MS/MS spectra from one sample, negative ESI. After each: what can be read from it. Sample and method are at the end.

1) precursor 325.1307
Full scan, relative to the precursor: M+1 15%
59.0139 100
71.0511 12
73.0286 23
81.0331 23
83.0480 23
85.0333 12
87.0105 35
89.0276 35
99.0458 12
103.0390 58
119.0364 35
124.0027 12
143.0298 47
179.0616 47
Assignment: Fragments with one fitting formula: 87.0105 C3H3O3-, 73.0286 C3H5O2-, 59.0139 C2H3O2-. No confident formula. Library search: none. Eluted at 307 s.

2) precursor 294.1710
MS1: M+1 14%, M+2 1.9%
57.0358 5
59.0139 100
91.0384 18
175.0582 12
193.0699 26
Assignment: Tentative formulas, best first: C16H24NO4-, score 0.71. The first would be C16H25NO4 as [M-H]-. Under C16H24NO4-: fragments: 59.0139 C2H3O2-, 57.0358 C3H5O-. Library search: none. Eluted at 310 s.

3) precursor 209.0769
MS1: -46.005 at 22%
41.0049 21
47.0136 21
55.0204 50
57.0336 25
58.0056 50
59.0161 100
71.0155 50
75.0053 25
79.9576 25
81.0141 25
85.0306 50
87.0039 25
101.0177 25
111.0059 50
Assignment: Fragments with one fitting formula: 57.0336 C3H5O-, 55.0204 C3H3O-, 41.0049 C2HO-. No confident formula. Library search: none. Eluted at 313 s.

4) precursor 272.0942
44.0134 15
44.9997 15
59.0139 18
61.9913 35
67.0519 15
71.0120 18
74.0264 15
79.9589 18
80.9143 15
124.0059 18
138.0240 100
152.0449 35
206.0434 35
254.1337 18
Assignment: Fragments with one fitting formula: 74.0264 C2H4NO2-, 59.0139 C2H3O2-. Possible markers: 74.0264 (glycinate). No confident formula. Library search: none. Eluted at 310 s.

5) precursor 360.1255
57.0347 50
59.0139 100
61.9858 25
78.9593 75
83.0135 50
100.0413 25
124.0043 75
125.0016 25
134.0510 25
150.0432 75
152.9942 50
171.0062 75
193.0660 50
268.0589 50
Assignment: Fragments with one fitting formula: 100.0413 C4H6NO2-, 59.0139 C2H3O2-, 57.0347 C3H5O-. No confident formula. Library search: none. Eluted at 310 s.

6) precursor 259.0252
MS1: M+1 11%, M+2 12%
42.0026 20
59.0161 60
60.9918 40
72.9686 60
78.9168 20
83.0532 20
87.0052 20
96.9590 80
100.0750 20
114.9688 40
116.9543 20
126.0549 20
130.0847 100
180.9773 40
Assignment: No confident formula. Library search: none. Eluted at 311 s.

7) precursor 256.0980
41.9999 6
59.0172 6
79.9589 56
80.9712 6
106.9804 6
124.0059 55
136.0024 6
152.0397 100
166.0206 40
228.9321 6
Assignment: Tentative formulas, best first: C12H18NO3S-, score 0.10. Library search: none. Eluted at 310 s.

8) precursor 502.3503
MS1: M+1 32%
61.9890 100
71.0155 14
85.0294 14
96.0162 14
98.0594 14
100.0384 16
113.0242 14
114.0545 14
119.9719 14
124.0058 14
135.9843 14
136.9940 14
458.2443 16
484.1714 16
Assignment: Fragments with one fitting formula: 71.0155 C3H3O2-. Tentative formulas, best first: C30H48NO5-, score 0.13. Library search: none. Eluted at 312 s.

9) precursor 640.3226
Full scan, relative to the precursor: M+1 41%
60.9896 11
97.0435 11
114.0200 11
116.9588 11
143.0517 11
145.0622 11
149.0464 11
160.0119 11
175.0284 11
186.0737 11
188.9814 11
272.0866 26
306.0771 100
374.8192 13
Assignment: Fragments with one fitting formula: 114.0200 C4H4NO3-. Tentative formulas, best first: C32H51NO10P-, score 0.36. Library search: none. Eluted at 309 s.

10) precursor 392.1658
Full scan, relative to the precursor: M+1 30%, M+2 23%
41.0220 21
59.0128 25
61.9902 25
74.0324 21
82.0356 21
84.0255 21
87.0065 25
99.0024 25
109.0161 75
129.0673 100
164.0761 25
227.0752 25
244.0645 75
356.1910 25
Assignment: Mass differences fit HCl to 356.1910. Fragments with one fitting formula: 59.0128 C2H3O2-. No confident formula. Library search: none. Eluted at 312 s.

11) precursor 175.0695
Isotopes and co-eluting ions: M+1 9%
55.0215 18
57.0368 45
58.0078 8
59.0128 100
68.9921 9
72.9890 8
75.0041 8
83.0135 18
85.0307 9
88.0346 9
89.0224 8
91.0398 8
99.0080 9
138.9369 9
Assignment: Fragments with one fitting formula: 91.0398 C3H7O3-, 59.0128 C2H3O2-. No confident formula. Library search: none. Eluted at 311 s.

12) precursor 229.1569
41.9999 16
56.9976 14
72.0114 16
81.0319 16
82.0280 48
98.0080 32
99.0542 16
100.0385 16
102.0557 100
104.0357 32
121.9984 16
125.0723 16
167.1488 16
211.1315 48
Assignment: Fragments with one fitting formula: 104.0357 C3H6NO3-, 102.0557 C4H8NO2-, 56.9976 C2HO2-. No confident formula. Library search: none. Eluted at 308 s.

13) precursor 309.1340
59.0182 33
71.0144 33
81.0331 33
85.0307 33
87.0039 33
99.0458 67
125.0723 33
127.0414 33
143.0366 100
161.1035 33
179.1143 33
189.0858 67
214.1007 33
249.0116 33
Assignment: Best ion formula, uncertain: C16H21O6-. Some main peaks are unassigned, so the spectrum may be mixed. Eluted at 309 s.

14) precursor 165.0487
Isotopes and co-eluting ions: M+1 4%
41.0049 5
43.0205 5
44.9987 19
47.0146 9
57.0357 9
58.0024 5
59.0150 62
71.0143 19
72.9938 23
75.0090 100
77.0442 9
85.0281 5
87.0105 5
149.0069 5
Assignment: No confident formula. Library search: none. Eluted at 312 s.

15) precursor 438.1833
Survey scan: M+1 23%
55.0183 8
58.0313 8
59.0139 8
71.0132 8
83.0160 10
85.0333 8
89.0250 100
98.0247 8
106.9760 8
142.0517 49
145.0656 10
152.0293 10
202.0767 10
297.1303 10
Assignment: Fragments with one fitting formula: 89.0250 C3H5O3-, 83.0160 C4H3O2-, 71.0132 C3H3O2-, 59.0139 C2H3O2-, 58.0313 C2H4NO-, 55.0183 C3H3O-. Possible markers: 89.0250 (lactate). Tentative formulas, best first: C24H28N3O3S-, score 0.18. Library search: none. Eluted at 308 s.

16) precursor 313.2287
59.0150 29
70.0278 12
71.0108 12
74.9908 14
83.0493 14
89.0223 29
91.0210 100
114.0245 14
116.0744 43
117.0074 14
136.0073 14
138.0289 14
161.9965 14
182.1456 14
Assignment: Fragments with one fitting formula: 59.0150 C2H3O2-. No confident formula. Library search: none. Eluted at 307 s.

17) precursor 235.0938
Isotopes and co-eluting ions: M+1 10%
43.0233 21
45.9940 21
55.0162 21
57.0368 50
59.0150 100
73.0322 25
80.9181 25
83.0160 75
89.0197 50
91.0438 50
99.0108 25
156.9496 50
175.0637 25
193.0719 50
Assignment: Fragments with one fitting formula: 99.0108 C4H3O3-, 83.0160 C4H3O2-, 59.0150 C2H3O2-. Tentative formulas, best first: C8H15N2O6-, score 0.11. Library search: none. Eluted at 311 s.

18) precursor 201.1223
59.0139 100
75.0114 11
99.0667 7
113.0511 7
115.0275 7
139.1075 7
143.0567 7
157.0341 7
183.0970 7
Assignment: Tentative formulas, best first: C9H17N2O3-, score 0.16. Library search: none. Eluted at 313 s.

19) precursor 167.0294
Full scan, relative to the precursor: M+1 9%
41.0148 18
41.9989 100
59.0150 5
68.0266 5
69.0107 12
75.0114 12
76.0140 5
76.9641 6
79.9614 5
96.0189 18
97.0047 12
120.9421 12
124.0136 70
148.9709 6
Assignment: Fragments with one fitting formula: 69.0107 C2HN2O-. No confident formula. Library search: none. Eluted at 312 s.

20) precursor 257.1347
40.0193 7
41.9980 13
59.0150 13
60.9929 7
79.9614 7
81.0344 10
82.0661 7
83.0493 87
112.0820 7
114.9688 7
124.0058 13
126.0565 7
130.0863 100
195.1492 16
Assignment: Fragments with one fitting formula: 59.0150 C2H3O2-, 40.0193 C2H2N-. No confident formula. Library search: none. Eluted at 311 s.

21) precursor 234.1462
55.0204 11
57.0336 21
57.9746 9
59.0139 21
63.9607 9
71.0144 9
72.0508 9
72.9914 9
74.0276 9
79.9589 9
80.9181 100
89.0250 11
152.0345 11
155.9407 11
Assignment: Fragments with one fitting formula: 89.0250 C3H5O3-, 71.0144 C3H3O2-, 59.0139 C2H3O2-, 57.0336 C3H5O-, 55.0204 C3H3O-. No confident formula. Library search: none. Eluted at 311 s.

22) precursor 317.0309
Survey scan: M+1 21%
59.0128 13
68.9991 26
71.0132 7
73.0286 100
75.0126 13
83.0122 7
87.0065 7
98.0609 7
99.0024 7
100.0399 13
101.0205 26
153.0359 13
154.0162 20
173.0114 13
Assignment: Fragments with one fitting formula: 154.0162 C6H4NO4-, 73.0286 C3H5O2-, 71.0132 C3H3O2-, 59.0128 C2H3O2-. Tentative formulas, best first: C11H8F3N4O2S-, score 0.32. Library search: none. Eluted at 313 s.

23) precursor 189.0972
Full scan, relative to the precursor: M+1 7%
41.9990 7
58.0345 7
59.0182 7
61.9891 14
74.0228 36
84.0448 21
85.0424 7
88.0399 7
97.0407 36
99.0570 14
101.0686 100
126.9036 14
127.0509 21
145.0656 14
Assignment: Fragments with one fitting formula: 88.0399 C3H6NO2-. No confident formula. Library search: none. Eluted at 310 s.

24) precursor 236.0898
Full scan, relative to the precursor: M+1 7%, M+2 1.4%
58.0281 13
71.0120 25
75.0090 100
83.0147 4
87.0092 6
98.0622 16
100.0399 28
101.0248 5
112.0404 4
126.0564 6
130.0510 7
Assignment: Fragments with one fitting formula: 87.0092 C3H3O3-, 75.0090 C2H3O3-. Tentative formulas, best first: C12H14NO4-, score 0.37. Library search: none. Eluted at 313 s.

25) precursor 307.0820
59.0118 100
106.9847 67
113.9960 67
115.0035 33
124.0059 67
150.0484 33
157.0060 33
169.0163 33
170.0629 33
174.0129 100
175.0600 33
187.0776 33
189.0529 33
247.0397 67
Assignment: Best ion formula, uncertain: C15H15O7-. The call may need more than this one scan. Some main peaks are unassigned, so the spectrum may be mixed. Eluted at 310 s.

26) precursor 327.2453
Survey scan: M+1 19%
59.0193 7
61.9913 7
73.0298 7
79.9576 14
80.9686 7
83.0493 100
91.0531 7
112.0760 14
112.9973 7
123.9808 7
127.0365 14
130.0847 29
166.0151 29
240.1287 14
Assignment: Fragments with one fitting formula: 73.0298 C3H5O2-. Tentative formulas, best first: C19H36O2P-, score 0.38; C21H31N2O-, score 0.35. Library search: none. Eluted at 313 s.

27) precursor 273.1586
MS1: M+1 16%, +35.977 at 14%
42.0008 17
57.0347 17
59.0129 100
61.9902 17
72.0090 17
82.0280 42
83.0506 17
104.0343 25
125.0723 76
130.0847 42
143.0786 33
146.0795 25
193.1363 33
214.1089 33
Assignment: Fragments with one fitting formula: 72.0090 C2H2NO2-, 59.0129 C2H3O2-, 57.0347 C3H5O-. No confident formula. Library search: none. Eluted at 310 s.

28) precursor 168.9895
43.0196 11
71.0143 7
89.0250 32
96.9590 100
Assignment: Mass differences fit HPO3 to 89.0250. Fragments with one fitting formula: 89.0250 C3H5O3-, 71.0143 C3H3O2-, 43.0196 C2H3O-. Possible markers: 89.0250 (lactate). No confident formula. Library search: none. Eluted at 312 s.

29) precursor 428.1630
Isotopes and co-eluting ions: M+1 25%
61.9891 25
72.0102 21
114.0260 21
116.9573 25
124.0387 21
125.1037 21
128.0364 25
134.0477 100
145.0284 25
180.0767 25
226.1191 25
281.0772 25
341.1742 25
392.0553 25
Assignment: Fragments with one fitting formula: 128.0364 C5H6NO3-, 72.0102 C2H2NO2-. No confident formula. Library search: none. Eluted at 308 s.

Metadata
Organism: Haliotis discus hannai
Instrument: ABI Sciex 5600 TripleTOF
Material: hepatopancreas
Treatment: 31 °C acute heat for 3 hours
Acclimation: 30 °C for 62 days
Method: negative ion mode, HILIC
This injection: heat exposure: group H exposure to 31°C for 3hours; chromatography: HILIC; Acquity UPLC BEH Amide (100 x 2.1mm, 1.7µm)
Title: Metabolomics Adaptation of Juvenile Pacific Abalone Haliotis discus hannai to Heat Stress
